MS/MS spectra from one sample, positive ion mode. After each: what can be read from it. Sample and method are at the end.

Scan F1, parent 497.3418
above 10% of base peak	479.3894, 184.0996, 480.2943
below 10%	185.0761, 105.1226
The ion is C24H51NO7P+. The selected precursor is its M+1 isotope peak. It comes off at 7.5 min.

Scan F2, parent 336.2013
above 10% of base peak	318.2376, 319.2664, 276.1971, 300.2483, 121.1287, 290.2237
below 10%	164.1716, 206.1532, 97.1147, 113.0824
Best ion formula, uncertain: C15H30NO7+. Another ion of the same compound would help confirm this. It comes off at 8.5 min.

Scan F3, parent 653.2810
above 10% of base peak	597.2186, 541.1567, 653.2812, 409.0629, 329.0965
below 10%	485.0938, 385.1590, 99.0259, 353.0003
Precursor loses C4H8 to 597.2186. Tentative formulas, best first: C29H49O14S+ 0.27; C36H42N2NaO8+ 0.19. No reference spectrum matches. It comes off at 9.8 min.

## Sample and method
Instrument: LTQ Velos ETD
Study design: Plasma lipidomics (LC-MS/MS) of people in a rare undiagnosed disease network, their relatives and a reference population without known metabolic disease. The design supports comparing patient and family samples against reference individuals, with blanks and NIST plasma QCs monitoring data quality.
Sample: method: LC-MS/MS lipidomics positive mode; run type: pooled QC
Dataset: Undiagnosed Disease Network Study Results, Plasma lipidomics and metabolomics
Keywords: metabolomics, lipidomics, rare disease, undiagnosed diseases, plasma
